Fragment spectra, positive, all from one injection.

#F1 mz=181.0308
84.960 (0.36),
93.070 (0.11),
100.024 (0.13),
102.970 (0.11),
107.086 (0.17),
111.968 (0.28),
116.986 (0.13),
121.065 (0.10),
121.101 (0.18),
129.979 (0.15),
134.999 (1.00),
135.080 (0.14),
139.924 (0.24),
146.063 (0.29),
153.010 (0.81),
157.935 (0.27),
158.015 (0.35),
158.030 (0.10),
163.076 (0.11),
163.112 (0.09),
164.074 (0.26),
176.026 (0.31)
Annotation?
Small ions: 121.065 C8H9O+, 93.070 C7H9+. It comes off at 36 s.

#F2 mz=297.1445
102.055 (0.04) [C4H8NO2+],
124.076 (0.07) [C7H10NO+],
161.096 (0.04) [C11H13O+],
163.075 (0.04) [C10H11O2+],
190.086 (0.04) [C11H12NO2+],
205.086 (0.04) [C12H13O3+ (C2H8N2O2 lost)],
208.097 (0.04) [C11H14NO3+ (C3H7NO2 lost)],
216.102 (0.04) [C13H14NO2+ (CH7NO3 lost)],
233.132 (0.04),
234.112 (0.04) [C13H16NO3+ (CH5NO2 lost)],
235.109 (0.06),
235.142 (0.05),
237.124 (0.04) [C12H17N2O3+ (C2H4O2 lost)],
251.102 (0.07) [C12H15N2O4+ (C2H6O lost)],
251.141 (0.06),
261.124 (0.17) [C14H17N2O3+ (2 H2O lost)],
262.108 (0.05) [C14H16NO4+ (H2O + NH3 lost)],
279.097 (0.18),
279.134 (0.28) [C14H19N2O4+ (H2O lost)],
280.082 (0.05),
280.119 (0.07) [C14H18NO5+ (NH3 lost)],
297.145 (1.00) [precursor]
What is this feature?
Tentative composition C14H21N2O5+. Estimated probability 0.76. It comes off at 136 s.

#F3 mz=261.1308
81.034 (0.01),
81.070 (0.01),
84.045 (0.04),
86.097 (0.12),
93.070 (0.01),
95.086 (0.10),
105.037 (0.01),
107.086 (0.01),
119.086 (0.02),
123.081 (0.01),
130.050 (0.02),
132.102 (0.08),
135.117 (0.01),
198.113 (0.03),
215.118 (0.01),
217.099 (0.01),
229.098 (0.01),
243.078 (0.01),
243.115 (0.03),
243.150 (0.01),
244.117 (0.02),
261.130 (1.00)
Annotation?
Small ions: 135.117 C10H15+, 132.102 C6H14NO2+, 123.081 C8H11O+, 119.086 C9H11+, 107.086 C8H11+, 95.086 C7H11+, 93.070 C7H9+, 86.097 C5H12N+, 84.045 C4H6NO+, 81.070 C6H9+, 81.034 C5H5O+. It comes off at 152 s.

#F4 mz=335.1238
85.029 (0.07) [C4H5O2+],
143.085 (0.06) [C11H11+],
157.101 (0.07) [C12H13+],
173.096 (0.06) [C12H13O+],
185.027 (0.07),
187.075 (0.06) [C12H11O2+],
201.090 (0.08) [C13H13O2+],
203.037 (0.06),
243.104 (0.08),
257.092 (0.09) [C14H13N2O3+ (C2H6O3 lost)],
271.102 (0.09),
272.092 (0.06) [C15H14NO4+ (CH5NO2 lost)],
273.123 (0.07) [C15H17N2O3+ (CH2O3 lost)],
275.099 (0.06),
289.116 (0.16),
289.150 (0.08),
291.134 (0.08) [C15H19N2O4+ (CO2 lost)],
299.100 (0.09),
303.134 (0.10),
317.113 (0.39) [C16H17N2O5+ (H2O lost)],
317.150 (0.37),
335.123 (1.00) [precursor]
Identity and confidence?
Tentative composition C16H19N2O6+. This ion alone may not settle the call. Estimated probability 0.66. It comes off at 168 s.

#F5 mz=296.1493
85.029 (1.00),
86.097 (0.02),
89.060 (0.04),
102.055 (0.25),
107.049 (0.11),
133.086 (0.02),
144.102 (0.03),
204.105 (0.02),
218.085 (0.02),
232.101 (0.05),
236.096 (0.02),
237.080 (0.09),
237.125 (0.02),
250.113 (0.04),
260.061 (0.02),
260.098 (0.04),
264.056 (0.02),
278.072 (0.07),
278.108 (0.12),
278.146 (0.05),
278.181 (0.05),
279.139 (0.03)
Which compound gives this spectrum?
Tentative formulas, best first: C15H22NO5+, score 0.52. Under C15H22NO5+: peaks explained: 107.049 C7H7O+, 102.055 C4H8NO2+, 89.060 C4H9O2+, 85.029 C4H5O2+. It comes off at 168 s.

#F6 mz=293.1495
122.060 (0.03) [C7H8NO+],
124.076 (0.03) [C7H10NO+],
136.076 (0.05) [C8H10NO+],
138.091 (0.04) [C8H12NO+],
146.060 (0.03) [C9H8NO+],
147.092 (0.03) [C9H11N2+],
152.071 (0.03) [C8H10NO2+],
157.101 (0.02) [C12H13+],
159.080 (0.03) [C11H11O+],
173.096 (0.03) [C12H13O+],
187.111 (0.02),
201.089 (0.03),
243.113 (0.03) [C14H15N2O2+ (CH6O2 lost)],
247.108 (0.03) [C13H15N2O3+ (C2H6O lost)],
247.144 (0.05) [C14H19N2O2+ (CH2O2 lost)],
248.127 (0.03),
261.124 (0.08) [C14H17N2O3+ (CH4O lost)],
275.103 (0.12),
275.139 (0.23) [C15H19N2O3+ (H2O lost)],
276.087 (0.03),
276.123 (0.05) [C15H18NO4+ (NH3 lost)],
293.150 (1.00) [precursor]
Which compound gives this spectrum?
Ion C15H21N2O4+, likely [M+H]+ of C15H20N2O4; structure open. Estimated probability 0.72. It comes off at 192 s.

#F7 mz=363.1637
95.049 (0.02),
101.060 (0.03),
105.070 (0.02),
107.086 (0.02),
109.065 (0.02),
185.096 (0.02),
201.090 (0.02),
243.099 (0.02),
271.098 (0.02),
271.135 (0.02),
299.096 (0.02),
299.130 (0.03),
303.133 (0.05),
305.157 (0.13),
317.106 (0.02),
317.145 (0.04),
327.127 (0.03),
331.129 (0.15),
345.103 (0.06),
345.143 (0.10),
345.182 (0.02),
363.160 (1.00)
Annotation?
Reads as calcium adduct ion (CaC14H31N2O4S+). Estimated probability 0.69. It comes off at 205 s.

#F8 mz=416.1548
87.044 (0.04),
89.060 (1.00) [C4H9O2+],
107.070 (0.01),
131.070 (0.02),
133.086 (0.86) [C6H13O3+],
175.097 (0.01),
177.112 (0.32) [C8H17O4+],
195.123 (0.01),
221.139 (0.05) [C10H21O5+],
239.149 (0.02),
265.164 (0.01),
283.175 (0.06),
327.202 (0.05),
371.228 (0.53)
What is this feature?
Ion C18H26NO10+, likely [M+NH4]+ of C18H22O10; structure open. Estimated probability 0.79. It comes off at 215 s.

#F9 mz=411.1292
213.092 (0.49) [C14H13O2+],
215.107 (0.51) [C14H15O2+],
227.107 (0.62) [C15H15O2+],
229.122 (0.50) [C15H17O2+],
231.102 (0.53) [C14H15O3+],
241.122 (0.52) [C16H17O2+],
255.101 (0.56) [C16H15O3+],
257.117 (0.51) [C16H17O3+],
273.113 (0.55) [C16H17O4+],
287.093 (0.50),
301.108 (0.69),
301.144 (0.55),
319.120 (0.54),
329.103 (0.69) [C18H17O6+ (CH6O4 lost)],
329.139 (0.75),
347.114 (0.97) [C18H19O7+ (CH2O2 + H2O lost)],
347.151 (0.76),
365.124 (0.68) [C18H21O8+ (CH2O2 lost)],
375.109 (0.63),
375.147 (0.95),
393.121 (0.85),
393.168 (1.00)
Best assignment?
Tentative composition C19H23O10+. Estimated probability 0.88. It comes off at 232 s.

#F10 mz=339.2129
84.045 (0.84) [C4H6NO+],
89.060 (1.00) [C4H9O2+],
124.076 (0.34) [C7H10NO+],
128.071 (0.59) [C6H10NO2+],
133.086 (0.60) [C6H13O3+],
172.097 (0.44) [C8H14NO3+],
173.096 (0.23) [C12H13O+],
187.112 (0.23),
189.091 (0.21),
201.091 (0.21),
215.107 (0.25),
216.123 (0.32),
229.122 (0.24),
247.094 (0.21),
257.117 (0.27),
275.094 (0.21),
275.129 (0.32),
303.125 (0.35),
307.129 (0.39),
321.101 (0.26),
321.140 (0.62),
322.187 (0.48) [C14H28NO7+ (NH3 lost)]
What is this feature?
Tentative composition C14H31N2O7+. This ion alone may not settle the call. Estimated probability 0.55. It comes off at 239 s.

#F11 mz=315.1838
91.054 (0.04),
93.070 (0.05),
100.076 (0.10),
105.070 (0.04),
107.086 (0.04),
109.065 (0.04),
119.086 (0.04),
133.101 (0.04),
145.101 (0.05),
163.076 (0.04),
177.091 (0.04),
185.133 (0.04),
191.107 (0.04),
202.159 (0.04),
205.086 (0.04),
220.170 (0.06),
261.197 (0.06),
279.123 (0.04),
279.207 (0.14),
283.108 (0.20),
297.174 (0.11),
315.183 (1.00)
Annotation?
Precursor loses HCl to 279.207. Small ions: 145.101 C11H13+, 133.101 C10H13+, 119.086 C9H11+, 109.065 C7H9O+, 107.086 C8H11+, 105.070 C8H9+, 100.076 C5H10NO+, 93.070 C7H9+, 91.054 C7H7+. It comes off at 263 s.

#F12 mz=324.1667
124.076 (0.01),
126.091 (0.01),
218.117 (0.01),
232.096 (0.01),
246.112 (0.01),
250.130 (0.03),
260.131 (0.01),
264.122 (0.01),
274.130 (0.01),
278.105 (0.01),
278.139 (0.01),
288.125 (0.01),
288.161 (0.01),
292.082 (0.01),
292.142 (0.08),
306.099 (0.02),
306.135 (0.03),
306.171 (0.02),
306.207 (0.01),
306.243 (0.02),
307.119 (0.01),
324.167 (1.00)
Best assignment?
Small ions: 126.091 C7H12NO+, 124.076 C7H10NO+. It comes off at 270 s.

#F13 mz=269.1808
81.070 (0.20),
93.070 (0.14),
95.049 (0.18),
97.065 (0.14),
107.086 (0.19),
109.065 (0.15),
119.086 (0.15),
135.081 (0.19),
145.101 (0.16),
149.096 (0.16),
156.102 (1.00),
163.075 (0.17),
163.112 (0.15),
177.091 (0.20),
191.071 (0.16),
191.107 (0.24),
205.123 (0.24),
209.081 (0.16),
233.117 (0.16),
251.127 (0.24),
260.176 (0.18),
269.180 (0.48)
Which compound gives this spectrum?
No confident match or formula. It comes off at 307 s.

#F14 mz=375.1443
145.101 (0.35) [C11H13+],
157.101 (0.41) [C12H13+],
177.090 (0.41),
183.117 (0.40) [C14H15+],
215.107 (0.35) [C14H15O2+],
225.128 (0.36) [C16H17O+],
243.138 (0.35) [C16H19O2+],
253.123 (0.43) [C17H17O2+],
267.138 (0.43) [C18H19O2+],
271.133 (0.51) [C17H19O3+],
285.149 (0.52) [C18H21O3+ (C2H2O4 lost)],
295.133 (0.37) [C19H19O3+ (CH4O4 lost)],
299.128 (0.46) [C18H19O4+ (C2H4O3 lost)],
313.144 (0.84) [C19H21O4+ (CH2O3 lost)],
313.180 (0.38),
317.140 (0.35),
319.238 (0.42),
331.155 (0.81) [C19H23O5+ (CO2 lost)],
341.139 (0.49),
341.176 (0.40),
359.149 (1.00),
359.187 (0.46)
Identity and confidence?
Tentative composition C20H23O7+. Estimated probability 0.82. It comes off at 352 s.

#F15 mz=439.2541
83.086 (0.10) [C6H11+],
89.060 (0.07) [C4H9O2+],
93.070 (0.04),
95.049 (0.02),
95.086 (0.03),
97.065 (0.03),
99.044 (0.05) [C5H7O2+],
107.086 (0.03),
109.065 (0.03),
111.080 (0.06) [C7H11O+],
121.065 (0.03),
133.086 (0.03),
135.080 (0.03),
139.075 (0.03),
157.086 (0.02),
183.102 (0.08) [C10H15O3+],
201.112 (1.00) [C10H17O4+],
245.138 (0.14) [C12H21O5+],
289.165 (0.09) [C14H25O6+],
297.149 (0.02),
357.170 (0.03),
403.178 (0.03)
What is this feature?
Tentative composition C20H39O10+. This ion alone may not settle the call. Estimated probability 0.77. It comes off at 352 s.

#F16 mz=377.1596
90.055 (0.67),
95.086 (0.23) [C7H11+],
107.086 (0.22) [C8H11+],
119.086 (0.22) [C9H11+],
157.101 (0.22) [C12H13+],
171.117 (0.21) [C13H15+],
211.112 (0.22) [C15H15O+],
225.128 (0.22) [C16H17O+],
253.123 (0.25) [C17H17O2+],
267.138 (0.25) [C18H19O2+],
271.133 (0.26) [C17H19O3+],
285.149 (0.32) [C18H21O3+ (C2H4O4 lost)],
299.128 (0.28) [C18H19O4+ (C2H6O3 lost)],
313.144 (0.44) [C19H21O4+ (CH2O2 + H2O lost)],
313.180 (0.26),
317.139 (0.25) [C18H21O5+ (C2H4O2 lost)],
331.154 (0.38) [C19H23O5+ (CH2O2 lost)],
341.139 (0.27) [C20H21O5+ (2 H2O lost)],
341.176 (0.21),
359.150 (0.52) [C20H23O6+ (H2O lost)],
359.187 (0.31),
377.160 (1.00) [precursor]
What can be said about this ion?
Ion formula C20H25O7+; adduct and structure open. Estimated probability 1.00. It comes off at 360 s.

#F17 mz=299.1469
93.070 (0.08) [C7H9+],
105.070 (0.08) [C8H9+],
107.086 (0.08) [C8H11+],
109.065 (0.08) [C7H9O+],
119.086 (0.13) [C9H11+],
121.101 (0.08) [C9H13+],
123.080 (0.09) [C8H11O+],
133.101 (0.10) [C10H13+],
151.075 (0.08) [C9H11O2+],
161.096 (0.12) [C11H13O+],
175.112 (0.11) [C12H15O+],
179.106 (0.08) [C11H15O2+],
189.091 (0.10) [C12H13O2+],
193.122 (0.07) [C12H17O2+],
203.107 (0.12) [C13H15O2+ (H9NaO4 lost)],
207.102 (0.09) [C12H15O3+ (CH9NaO3 lost)],
221.117 (0.17) [C13H17O3+ (H7NaO3 lost)],
235.131 (0.10) [C12H20NaO3+ (CH2O2 + H2O lost)],
249.112 (0.09),
263.126 (0.08),
281.135 (0.10),
299.146 (1.00) [precursor]
Identity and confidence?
Tentative composition C13H24NaO6+. This ion alone may not settle the call. Estimated probability 0.63. It comes off at 386 s.

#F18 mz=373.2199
81.070 (0.03) [C6H9+],
93.070 (0.04) [C7H9+],
95.086 (0.05) [C7H11+],
105.070 (0.05) [C8H9+],
107.086 (0.05) [C8H11+],
109.065 (0.08) [C7H9O+],
119.086 (0.05) [C9H11+],
131.086 (0.05) [C10H11+],
133.101 (0.04) [C10H13+],
143.086 (0.03) [C11H11+],
145.101 (0.04) [C11H13+],
157.101 (0.06) [C12H13+],
169.101 (0.04) [C13H13+],
171.117 (0.04) [C13H15+],
183.116 (0.03) [C14H15+],
197.133 (0.03) [C15H17+],
217.105 (0.67) [C8H18NaO5+],
309.185 (0.03),
327.197 (0.06),
355.154 (0.03),
355.192 (0.06),
373.221 (1.00) [precursor]
Best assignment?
Ion C17H34NaO7+, likely [M+Na]+ of C17H34O7; structure open. This ion alone may not settle the call. Estimated probability 0.78. It comes off at 463 s.

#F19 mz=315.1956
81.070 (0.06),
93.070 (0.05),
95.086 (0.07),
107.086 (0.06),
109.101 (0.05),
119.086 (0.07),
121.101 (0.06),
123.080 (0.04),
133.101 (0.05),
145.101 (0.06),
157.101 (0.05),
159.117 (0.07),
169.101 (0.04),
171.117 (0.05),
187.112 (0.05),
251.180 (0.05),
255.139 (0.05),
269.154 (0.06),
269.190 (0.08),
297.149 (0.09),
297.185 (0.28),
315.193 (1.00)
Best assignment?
Precursor loses H2O to 297.185, CH2O2 to 269.190, C2H6O to 269.154, CH2O2 + H2O to 251.180. Small ions: 171.117 C13H15+, 169.101 C13H13+, 159.117 C12H15+, 157.101 C12H13+, 145.101 C11H13+, 133.101 C10H13+, 123.080 C8H11O+, 121.101 C9H13+, 119.086 C9H11+, 109.101 C8H13+, 107.086 C8H11+, 95.086 C7H11+, 93.070 C7H9+, 81.070 C6H9+. It comes off at 527 s.

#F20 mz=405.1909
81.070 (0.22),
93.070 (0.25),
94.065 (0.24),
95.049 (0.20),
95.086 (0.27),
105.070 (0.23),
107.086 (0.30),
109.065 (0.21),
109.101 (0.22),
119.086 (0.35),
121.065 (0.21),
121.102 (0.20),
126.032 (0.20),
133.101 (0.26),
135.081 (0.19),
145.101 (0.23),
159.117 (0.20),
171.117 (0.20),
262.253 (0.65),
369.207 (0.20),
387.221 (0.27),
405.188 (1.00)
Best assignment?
Small ions: 171.117 C13H15+, 159.117 C12H15+, 145.101 C11H13+, 135.081 C9H11O+, 133.101 C10H13+, 121.102 C9H13+, 121.065 C8H9O+, 119.086 C9H11+, 109.101 C8H13+, 109.065 C7H9O+, 107.086 C8H11+, 105.070 C8H9+, 95.086 C7H11+, 95.049 C6H7O+, 94.065 C6H8N+, 93.070 C7H9+, 81.070 C6H9+. It comes off at 528 s.

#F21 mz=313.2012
79.054 (0.14) [C6H7+],
81.070 (0.21) [C6H9+],
83.086 (0.52) [C6H11+],
93.070 (0.18) [C7H9+],
95.086 (0.18) [C7H11+],
97.101 (0.76) [C7H13+],
99.044 (0.14) [C5H7O2+],
107.086 (0.37) [C8H11+],
109.065 (0.13) [C7H9O+],
109.101 (0.26) [C8H13+],
111.080 (0.26) [C7H11O+],
119.086 (0.18) [C9H11+],
121.101 (0.19) [C9H13+],
123.080 (0.14) [C8H11O+],
125.096 (1.00) [C8H13O+],
135.080 (0.17) [C9H11O+],
149.023 (0.13) [C8H5O3+],
153.091 (0.18) [C9H13O2+],
157.101 (0.15) [C12H13+],
175.097 (0.29) [C8H15O4+],
189.112 (0.79) [C9H17O4+],
295.169 (0.23)
What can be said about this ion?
Tentative composition C17H29O5+. Estimated probability 0.89. It comes off at 535 s.

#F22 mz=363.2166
91.054 (0.15) [C7H7+],
93.070 (0.13) [C7H9+],
95.086 (0.13) [C7H11+],
107.086 (0.15) [C8H11+],
119.086 (0.13) [C9H11+],
121.101 (0.12) [C9H13+],
129.055 (0.48) [C6H9O3+],
133.101 (0.17) [C10H13+],
135.117 (0.12) [C10H15+],
157.101 (0.12) [C12H13+],
159.117 (0.17) [C12H15+],
161.096 (0.13) [C11H13O+],
187.112 (0.13) [C13H15O+],
215.107 (0.14) [C14H15O2+],
257.175 (0.45) [C14H25O4+],
271.168 (0.12),
285.184 (0.11),
313.179 (0.12),
331.189 (0.22),
345.168 (0.12),
345.205 (0.18) [C21H29O4+ (H2O lost)],
363.215 (1.00) [precursor]
Identity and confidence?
Ion C21H31O5+, likely [M+H]+ of C21H30O5; structure open. Estimated probability 0.78. It comes off at 549 s.

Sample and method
Source given for the study: environmental samples
Mass spectrometer: Q Exactive
Material: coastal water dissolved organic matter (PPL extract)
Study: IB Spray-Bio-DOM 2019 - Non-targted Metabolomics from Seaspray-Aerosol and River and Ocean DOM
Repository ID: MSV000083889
